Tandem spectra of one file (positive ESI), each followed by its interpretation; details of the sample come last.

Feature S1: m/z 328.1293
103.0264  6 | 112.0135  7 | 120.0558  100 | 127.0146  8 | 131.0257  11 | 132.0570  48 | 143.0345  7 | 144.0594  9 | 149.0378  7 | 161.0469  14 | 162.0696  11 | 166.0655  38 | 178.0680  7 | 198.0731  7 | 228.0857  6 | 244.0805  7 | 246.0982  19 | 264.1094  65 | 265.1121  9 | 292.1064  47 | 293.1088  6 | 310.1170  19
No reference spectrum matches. No confident formula. Precursor loses H2O to 310.1170, 2 H2O to 292.1064. Retention time: 35 s.

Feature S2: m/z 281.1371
72.0501  10 | 91.0261  21 | 116.0453  6 [C3H6N3O2+] | 119.0238  22 | 120.0290  4 | 136.0527  100 | 137.0547  9 | 169.1125  6
Tentative composition C11H17N6O3+. Retention time: 43 s.

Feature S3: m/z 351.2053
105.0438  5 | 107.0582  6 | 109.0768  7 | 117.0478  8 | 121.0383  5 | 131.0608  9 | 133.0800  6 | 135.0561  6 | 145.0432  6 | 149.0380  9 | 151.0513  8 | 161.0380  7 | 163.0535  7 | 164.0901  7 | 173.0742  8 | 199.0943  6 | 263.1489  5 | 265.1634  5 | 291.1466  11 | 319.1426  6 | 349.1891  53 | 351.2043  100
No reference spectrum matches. No confident formula. Low-mass fragments fit 131.0608 C8H7N2+, 109.0768 C6H9N2+. Retention time: 233 s.

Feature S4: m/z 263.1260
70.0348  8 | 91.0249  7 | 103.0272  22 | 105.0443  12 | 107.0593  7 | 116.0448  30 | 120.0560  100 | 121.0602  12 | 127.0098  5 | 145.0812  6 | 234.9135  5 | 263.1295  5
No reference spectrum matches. Ranked ion formulas (unconfirmed): C11H15N6O2+ (score 0.10, explains 53%). Low-mass fragments fit 105.0443 C6H5N2+. Retention time: 141 s.

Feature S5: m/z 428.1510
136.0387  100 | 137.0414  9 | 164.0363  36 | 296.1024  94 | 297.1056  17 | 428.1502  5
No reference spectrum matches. Ranked ion formulas (unconfirmed): C18H26N3O7S+ (score 0.09, explains 100%). Retention time: 166 s.

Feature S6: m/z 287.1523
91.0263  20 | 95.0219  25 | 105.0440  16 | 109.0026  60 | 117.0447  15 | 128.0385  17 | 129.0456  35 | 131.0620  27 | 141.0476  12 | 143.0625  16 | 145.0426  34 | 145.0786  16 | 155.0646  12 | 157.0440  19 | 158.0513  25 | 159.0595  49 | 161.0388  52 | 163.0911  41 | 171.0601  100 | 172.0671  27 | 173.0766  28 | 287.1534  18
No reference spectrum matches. No confident formula. Low-mass fragments fit 117.0447 C7H5N2+, 105.0440 C6H5N2+. Retention time: 215 s.

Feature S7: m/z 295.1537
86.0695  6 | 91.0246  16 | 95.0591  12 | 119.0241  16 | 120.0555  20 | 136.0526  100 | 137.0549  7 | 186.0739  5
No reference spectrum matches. Ranked ion formulas (unconfirmed): C16H23O5+ (score 0.13, explains 30%). Low-mass fragments fit 120.0555 C6H6N3+. Retention time: 93 s.

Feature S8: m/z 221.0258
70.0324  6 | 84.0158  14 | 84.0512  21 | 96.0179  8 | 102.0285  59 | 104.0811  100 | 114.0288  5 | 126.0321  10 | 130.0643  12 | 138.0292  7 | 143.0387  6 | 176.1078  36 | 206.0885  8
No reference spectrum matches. No confident formula. Low-mass fragments fit 138.0292 C5H4N3O2+. Retention time: 19 s.

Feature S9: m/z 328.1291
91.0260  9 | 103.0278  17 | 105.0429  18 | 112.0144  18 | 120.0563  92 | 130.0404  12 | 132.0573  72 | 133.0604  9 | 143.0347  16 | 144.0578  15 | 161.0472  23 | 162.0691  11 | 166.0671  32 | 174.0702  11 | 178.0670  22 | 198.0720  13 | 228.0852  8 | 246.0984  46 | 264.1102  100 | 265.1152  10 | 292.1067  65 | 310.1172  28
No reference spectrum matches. No confident formula. Precursor loses H2O to 310.1172, 2 H2O to 292.1067. Retention time: 36 s.

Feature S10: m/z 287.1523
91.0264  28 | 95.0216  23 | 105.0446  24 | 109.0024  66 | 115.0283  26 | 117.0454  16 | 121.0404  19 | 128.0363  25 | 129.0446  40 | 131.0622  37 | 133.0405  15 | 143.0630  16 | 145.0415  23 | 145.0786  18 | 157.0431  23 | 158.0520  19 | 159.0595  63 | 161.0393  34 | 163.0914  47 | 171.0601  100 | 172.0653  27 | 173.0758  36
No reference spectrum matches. No confident formula. Low-mass fragments fit 129.0446 C8H5N2+, 105.0446 C6H5N2+. Retention time: 217 s.

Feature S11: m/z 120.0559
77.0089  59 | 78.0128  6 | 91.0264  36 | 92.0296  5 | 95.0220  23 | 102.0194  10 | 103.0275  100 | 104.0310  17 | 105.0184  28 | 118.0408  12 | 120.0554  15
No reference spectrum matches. No confident formula. Retention time: 35 s.

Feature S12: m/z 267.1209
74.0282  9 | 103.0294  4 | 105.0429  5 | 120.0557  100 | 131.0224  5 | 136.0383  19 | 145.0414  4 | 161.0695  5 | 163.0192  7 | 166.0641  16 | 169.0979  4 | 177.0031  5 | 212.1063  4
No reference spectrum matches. No confident formula. Retention time: 59 s.

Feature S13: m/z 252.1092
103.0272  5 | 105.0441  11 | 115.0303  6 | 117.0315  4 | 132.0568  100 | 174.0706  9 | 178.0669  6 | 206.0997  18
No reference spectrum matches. Ranked ion formulas (unconfirmed): C10H14N5O3+ (score 0.30, explains 50%). Low-mass fragments fit 105.0441 C6H5N2+. Retention time: 84 s.

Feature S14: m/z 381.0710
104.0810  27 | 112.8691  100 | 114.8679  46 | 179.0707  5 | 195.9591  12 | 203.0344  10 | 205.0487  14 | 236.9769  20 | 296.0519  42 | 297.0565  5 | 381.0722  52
Reads as inorganic or metal-containing ion. This scan alone may not settle the call. Retention time: 17 s.

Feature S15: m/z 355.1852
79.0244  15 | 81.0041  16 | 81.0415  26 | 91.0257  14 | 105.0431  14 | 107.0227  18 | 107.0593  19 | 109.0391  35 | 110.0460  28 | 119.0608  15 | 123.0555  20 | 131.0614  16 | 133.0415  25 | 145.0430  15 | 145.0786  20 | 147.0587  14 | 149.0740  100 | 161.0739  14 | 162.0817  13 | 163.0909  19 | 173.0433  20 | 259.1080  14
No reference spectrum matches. No confident formula. Low-mass fragments fit 123.0555 C6H7N2O+, 119.0608 C7H7N2+, 109.0391 C5H5N2O+. Retention time: 225 s.

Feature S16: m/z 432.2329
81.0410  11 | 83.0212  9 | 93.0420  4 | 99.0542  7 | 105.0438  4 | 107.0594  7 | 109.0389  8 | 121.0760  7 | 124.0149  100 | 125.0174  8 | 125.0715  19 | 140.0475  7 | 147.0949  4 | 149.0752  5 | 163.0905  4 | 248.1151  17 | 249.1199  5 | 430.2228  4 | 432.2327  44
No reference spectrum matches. Ranked ion formulas (unconfirmed): C23H34N3O3S+ (score 0.24, explains 70%). Low-mass fragments fit 125.0715 C6H9N2O+, 121.0760 C7H9N2+, 109.0389 C5H5N2O+. Retention time: 204 s.

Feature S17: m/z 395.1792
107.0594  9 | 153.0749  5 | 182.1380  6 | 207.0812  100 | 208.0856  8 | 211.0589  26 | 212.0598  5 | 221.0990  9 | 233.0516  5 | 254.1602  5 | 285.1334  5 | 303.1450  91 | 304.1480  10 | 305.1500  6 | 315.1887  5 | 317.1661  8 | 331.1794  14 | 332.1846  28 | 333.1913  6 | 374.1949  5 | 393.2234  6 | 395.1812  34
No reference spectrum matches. Ranked ion formulas (unconfirmed): C17H28N2NaO7+ (score 0.16, explains 76%). Retention time: 222 s.

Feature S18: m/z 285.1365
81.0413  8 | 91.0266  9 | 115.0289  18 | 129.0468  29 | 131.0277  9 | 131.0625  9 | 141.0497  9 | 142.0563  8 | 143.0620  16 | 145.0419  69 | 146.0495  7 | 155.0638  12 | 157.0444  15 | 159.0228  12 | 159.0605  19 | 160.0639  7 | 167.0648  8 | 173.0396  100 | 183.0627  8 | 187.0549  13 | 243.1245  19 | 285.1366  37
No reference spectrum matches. Ranked ion formulas (unconfirmed): C13H22N2O3P+ (score 0.12, explains 60%). Precursor loses C2H2O to 243.1245. Retention time: 229 s.

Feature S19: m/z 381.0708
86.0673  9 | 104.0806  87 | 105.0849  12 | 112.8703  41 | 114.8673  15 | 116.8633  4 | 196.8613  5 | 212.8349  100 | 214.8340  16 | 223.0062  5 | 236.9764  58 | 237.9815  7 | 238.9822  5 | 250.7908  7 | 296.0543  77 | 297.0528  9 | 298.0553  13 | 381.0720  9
Reads as inorganic or metal-containing ion. This scan alone may not settle the call. Retention time: 16 s.

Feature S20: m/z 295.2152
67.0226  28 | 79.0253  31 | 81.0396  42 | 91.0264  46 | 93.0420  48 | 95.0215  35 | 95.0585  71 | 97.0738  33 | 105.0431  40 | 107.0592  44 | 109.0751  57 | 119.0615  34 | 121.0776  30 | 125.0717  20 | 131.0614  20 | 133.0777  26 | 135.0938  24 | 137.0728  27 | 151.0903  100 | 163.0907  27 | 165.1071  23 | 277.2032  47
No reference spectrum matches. No confident formula. Precursor loses H2O to 277.2032. Low-mass fragments fit 125.0717 C6H9N2O+. Retention time: 230 s.

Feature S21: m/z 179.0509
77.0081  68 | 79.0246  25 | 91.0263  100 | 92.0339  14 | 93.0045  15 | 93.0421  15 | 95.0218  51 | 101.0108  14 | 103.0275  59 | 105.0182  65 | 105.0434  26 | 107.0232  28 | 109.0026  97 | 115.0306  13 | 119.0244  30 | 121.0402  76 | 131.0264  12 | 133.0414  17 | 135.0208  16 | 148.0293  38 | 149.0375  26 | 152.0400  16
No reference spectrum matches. No confident formula. Precursor loses HCN to 152.0400. Retention time: 189 s.

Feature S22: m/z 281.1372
72.0506  18 | 91.0263  11 | 92.0274  4 | 98.0326  4 | 116.0452  4 [C3H6N3O2+] | 118.0393  4 [C6H4N3+] | 119.0240  24 | 121.0393  6 [C6H5N2O+] | 123.0197  10 [C5H3N2O2+] | 123.0555  5 [C6H7N2O+] | 136.0526  100 | 137.0560  9 | 147.0213  4 | 165.0335  18 | 169.1118  7 | 182.0609  10 | 215.1212  6
Tentative composition C11H17N6O3+. Retention time: 42 s.

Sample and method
Species: Hydnum umbilicatum
Instrument: impact HD
Setting: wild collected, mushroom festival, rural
Extract: methanol
Material: mushroom fruiting body tissue
Study: Mount Pisgah Mushrooms 2019 Samples
Accession: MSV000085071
